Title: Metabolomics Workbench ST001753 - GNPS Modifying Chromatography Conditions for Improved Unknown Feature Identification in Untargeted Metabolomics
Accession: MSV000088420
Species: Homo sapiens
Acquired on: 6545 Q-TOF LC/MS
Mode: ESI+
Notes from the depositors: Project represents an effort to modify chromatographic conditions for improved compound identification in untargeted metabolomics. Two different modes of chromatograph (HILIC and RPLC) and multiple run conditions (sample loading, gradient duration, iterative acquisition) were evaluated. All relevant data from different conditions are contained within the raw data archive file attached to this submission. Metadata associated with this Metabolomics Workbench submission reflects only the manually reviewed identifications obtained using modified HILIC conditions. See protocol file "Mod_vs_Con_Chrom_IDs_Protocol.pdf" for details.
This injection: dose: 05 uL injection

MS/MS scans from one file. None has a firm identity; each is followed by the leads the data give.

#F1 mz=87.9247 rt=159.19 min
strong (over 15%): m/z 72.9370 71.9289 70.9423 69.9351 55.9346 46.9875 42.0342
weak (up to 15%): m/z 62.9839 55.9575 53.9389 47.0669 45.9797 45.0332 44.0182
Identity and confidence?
Likely inorganic or metal-containing ion. (p = 0.80)

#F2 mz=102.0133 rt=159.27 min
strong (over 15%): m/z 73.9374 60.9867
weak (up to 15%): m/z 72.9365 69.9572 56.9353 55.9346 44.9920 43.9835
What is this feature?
Likely inorganic or metal-containing ion. (p = 0.80)

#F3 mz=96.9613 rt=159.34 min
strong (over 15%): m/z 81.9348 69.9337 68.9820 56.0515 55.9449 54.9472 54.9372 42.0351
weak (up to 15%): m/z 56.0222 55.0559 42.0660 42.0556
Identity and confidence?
Likely inorganic or metal-containing ion. This scan alone may not settle the call. (p = 0.78)

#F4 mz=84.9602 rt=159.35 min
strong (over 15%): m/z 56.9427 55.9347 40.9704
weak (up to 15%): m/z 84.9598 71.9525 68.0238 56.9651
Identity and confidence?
Likely inorganic or metal-containing ion. (p = 0.80)

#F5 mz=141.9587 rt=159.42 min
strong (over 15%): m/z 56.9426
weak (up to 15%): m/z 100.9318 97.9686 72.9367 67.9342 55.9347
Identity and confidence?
Likely inorganic or metal-containing ion. (p = 0.80)

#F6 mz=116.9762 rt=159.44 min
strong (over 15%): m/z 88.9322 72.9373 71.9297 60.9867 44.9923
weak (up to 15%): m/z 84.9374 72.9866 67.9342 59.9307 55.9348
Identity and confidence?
Likely inorganic or metal-containing ion. (p = 0.80)

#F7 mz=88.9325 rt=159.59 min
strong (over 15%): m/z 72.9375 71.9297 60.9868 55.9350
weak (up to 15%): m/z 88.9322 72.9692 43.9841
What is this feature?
Likely inorganic or metal-containing ion. (p = 0.80)

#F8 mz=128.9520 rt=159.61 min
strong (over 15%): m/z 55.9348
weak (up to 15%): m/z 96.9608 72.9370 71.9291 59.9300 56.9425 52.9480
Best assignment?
Likely inorganic or metal-containing ion. (p = 0.80)

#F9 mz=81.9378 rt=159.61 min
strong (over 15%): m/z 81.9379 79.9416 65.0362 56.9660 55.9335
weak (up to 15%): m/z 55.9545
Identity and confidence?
Likely inorganic or metal-containing ion. (p = 0.65)

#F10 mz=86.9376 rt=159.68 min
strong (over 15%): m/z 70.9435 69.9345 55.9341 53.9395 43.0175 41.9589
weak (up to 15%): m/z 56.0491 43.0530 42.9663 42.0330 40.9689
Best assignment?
Unknown.

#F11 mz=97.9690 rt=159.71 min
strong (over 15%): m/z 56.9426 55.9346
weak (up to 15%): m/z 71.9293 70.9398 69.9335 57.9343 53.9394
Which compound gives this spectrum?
Likely inorganic or metal-containing ion. (p = 0.80)

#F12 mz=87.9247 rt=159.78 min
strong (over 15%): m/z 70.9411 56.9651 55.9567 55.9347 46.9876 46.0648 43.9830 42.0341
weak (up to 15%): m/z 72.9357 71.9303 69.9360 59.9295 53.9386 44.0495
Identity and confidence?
Likely inorganic or metal-containing ion. (p = 0.80)

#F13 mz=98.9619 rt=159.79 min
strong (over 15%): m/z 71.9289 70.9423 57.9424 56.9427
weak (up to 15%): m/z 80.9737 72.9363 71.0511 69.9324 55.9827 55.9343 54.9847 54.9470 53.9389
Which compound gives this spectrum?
Likely inorganic or metal-containing ion. (p = 0.80)

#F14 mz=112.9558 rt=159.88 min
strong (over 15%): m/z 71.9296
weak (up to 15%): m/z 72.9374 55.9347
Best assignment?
Likely inorganic or metal-containing ion. (p = 0.80)

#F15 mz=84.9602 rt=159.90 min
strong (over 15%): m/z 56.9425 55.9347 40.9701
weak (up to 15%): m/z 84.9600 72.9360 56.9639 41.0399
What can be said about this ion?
Likely inorganic or metal-containing ion. (p = 0.80)

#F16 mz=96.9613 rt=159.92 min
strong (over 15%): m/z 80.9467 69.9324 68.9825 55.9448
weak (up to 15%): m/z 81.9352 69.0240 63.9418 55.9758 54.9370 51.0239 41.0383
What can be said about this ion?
Likely inorganic or metal-containing ion. (p = 0.80)

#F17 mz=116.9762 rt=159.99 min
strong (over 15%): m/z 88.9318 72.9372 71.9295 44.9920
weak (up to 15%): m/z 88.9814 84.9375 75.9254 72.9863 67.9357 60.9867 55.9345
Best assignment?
Likely inorganic or metal-containing ion. (p = 0.80)

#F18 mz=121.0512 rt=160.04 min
strong (over 15%): m/z 121.0508 [C5H5N4+ precursor] 94.0402 [C4H4N3+] 67.0293 [C3H3N2+]
weak (up to 15%): m/z 104.0213 79.9422 77.0387 66.0343 64.9773 60.9870 53.9396 52.0190 [C3H2N+] 40.0188
Best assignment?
[M+H]+ of C5H4N4, probably Purine, c1ncc2nc[nH]c2n1. (p = 0.80).
Chance of each structure for C5H4N4 [M+H]+: Purine, c1ncc2nc[nH]c2n1 80% | 4-aminopyrimidine-5-carbonitrile, N#Cc1cncnc1N 4% | 1H-pyrrolo[2,3-d]imidazol-5-imine, N=C1C=c2[nH]cnc2=N1 3% | none of these 13%

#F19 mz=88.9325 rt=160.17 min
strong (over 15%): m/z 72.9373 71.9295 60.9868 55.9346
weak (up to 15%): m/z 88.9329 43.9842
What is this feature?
Likely inorganic or metal-containing ion. (p = 0.80)

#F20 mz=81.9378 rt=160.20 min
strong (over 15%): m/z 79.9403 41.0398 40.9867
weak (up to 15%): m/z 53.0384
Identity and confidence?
Likely inorganic or metal-containing ion. (p = 0.80)

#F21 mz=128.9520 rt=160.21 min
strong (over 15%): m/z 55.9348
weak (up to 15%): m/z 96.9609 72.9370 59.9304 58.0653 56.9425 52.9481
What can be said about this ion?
Likely inorganic or metal-containing ion. (p = 0.80)

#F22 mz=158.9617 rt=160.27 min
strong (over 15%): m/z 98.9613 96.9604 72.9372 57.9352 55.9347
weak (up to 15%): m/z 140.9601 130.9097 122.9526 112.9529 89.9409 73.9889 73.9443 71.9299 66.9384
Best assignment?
Likely inorganic or metal-containing ion. (p = 0.80)

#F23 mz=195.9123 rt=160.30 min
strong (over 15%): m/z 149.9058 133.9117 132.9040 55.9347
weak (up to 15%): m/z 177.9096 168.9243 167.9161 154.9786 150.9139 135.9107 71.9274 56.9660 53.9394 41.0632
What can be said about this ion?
Likely inorganic or metal-containing ion. (p = 0.80)

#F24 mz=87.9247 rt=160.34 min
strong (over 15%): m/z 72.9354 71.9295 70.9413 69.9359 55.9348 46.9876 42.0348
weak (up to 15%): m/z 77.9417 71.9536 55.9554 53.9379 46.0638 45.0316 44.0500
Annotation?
Likely inorganic or metal-containing ion. (p = 0.80)

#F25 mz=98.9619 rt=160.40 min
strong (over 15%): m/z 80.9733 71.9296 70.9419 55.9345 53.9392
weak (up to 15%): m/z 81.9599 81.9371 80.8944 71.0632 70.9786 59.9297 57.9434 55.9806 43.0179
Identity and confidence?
Likely inorganic or metal-containing ion. (p = 0.80)

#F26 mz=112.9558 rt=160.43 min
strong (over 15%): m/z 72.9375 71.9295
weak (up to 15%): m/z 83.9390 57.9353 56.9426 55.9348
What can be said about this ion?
Likely inorganic or metal-containing ion. (p = 0.80)

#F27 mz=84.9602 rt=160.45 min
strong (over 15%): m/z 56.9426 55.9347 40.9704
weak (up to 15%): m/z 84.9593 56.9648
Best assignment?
Likely inorganic or metal-containing ion. (p = 0.80)

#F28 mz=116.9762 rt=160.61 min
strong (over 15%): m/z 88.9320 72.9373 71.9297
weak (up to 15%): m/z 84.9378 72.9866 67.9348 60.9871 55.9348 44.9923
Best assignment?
Likely inorganic or metal-containing ion. (p = 0.80)

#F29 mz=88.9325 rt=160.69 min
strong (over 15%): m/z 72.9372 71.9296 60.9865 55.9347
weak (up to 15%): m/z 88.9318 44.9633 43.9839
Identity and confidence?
Likely inorganic or metal-containing ion. (p = 0.80)
